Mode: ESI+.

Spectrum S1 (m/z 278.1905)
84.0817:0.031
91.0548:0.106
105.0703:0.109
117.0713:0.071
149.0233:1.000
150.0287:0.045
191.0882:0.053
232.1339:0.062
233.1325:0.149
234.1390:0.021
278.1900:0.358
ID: The ion is C20H24N+. Some main peaks are unassigned, so the spectrum may be mixed. Eluted at 7.3 min.

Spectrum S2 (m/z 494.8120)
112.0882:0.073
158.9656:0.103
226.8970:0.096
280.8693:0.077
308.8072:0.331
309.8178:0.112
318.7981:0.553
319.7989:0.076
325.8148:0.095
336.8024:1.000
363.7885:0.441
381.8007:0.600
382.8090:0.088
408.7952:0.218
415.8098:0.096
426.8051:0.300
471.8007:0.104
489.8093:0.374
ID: Likely inorganic or metal-containing ion. Confidence 0.80. Eluted at 7.4 min.

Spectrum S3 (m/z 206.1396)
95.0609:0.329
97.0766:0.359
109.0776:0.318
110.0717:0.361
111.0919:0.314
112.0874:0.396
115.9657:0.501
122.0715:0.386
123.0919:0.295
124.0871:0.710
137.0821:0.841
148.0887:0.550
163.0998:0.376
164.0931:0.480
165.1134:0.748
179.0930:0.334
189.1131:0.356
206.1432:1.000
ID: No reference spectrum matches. Ranked ion formulas (unconfirmed): C10H16N5+ 0.65. Assuming C10H16N5+: assigned ions: 189.1131 C10H13N4+, 165.1134 C8H13N4+, 164.0931 C7H10N5+, 137.0821 C6H9N4+, 124.0871 C6H10N3+, 122.0715 C6H8N3+, 112.0874 C5H10N3+, 111.0919 C6H11N2+, 110.0717 C5H8N3+, 97.0766 C5H9N2+, 95.0609 C5H7N2+. Mass differences fit NH3 to 189.1131, C3H6 to 164.0931. Eluted at 7.4 min.

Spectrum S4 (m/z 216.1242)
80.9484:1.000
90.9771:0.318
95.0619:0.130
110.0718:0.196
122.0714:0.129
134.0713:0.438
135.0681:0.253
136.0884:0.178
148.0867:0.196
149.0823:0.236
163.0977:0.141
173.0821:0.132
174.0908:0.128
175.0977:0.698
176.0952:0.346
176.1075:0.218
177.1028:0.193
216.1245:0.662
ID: The ion is C11H14N5+. This scan alone may not settle the call. Eluted at 7.5 min.

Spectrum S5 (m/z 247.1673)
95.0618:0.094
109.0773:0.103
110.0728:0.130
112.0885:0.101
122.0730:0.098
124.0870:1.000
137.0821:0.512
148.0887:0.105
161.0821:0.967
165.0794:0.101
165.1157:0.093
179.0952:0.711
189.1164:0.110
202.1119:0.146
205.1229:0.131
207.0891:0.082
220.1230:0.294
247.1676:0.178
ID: Ion formula probably C12H19N6+. This ion alone may not settle the call. Confidence 0.64. Eluted at 7.4 min.
Annotated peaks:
- 124.0870 C6H10N3+
- 137.0821 C6H9N4+
- 161.0821 C8H9N4+ (loss of C4H10N2)
- 247.1676 C12H19N6+ (precursor)

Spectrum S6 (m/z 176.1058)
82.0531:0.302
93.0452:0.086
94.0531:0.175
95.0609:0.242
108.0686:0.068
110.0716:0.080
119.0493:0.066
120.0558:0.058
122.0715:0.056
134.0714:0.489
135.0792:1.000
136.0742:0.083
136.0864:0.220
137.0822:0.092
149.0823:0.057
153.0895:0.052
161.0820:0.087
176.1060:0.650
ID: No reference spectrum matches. No formula scored well. Fragments with one fitting formula: 149.0823 C7H9N4+, 134.0714 C7H8N3+, 122.0715 C6H8N3+, 120.0558 C6H6N3+, 110.0716 C5H8N3+. Eluted at 7.4 min.

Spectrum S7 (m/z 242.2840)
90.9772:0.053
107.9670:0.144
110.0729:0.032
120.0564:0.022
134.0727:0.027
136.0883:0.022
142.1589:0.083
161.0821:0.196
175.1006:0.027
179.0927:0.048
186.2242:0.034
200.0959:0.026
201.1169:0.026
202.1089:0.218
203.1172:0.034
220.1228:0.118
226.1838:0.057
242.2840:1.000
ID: Ion formula probably C16H36N+. Eluted at 7.5 min.

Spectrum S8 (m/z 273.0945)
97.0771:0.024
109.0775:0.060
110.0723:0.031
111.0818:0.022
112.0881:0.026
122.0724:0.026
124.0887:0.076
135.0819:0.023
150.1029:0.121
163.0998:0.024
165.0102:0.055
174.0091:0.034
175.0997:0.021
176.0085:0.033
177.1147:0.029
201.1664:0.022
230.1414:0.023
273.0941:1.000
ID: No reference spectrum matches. No formula scored well. Fragments with one fitting formula: 150.1029 C8H12N3+. Eluted at 7.4 min.

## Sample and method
Listed for the study as a whole: Homo sapiens, environmental samples
MS platform: Orbitrap (Q-Exactive)
Preparation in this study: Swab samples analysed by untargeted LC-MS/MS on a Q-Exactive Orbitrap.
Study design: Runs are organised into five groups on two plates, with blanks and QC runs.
This injection: material: swab
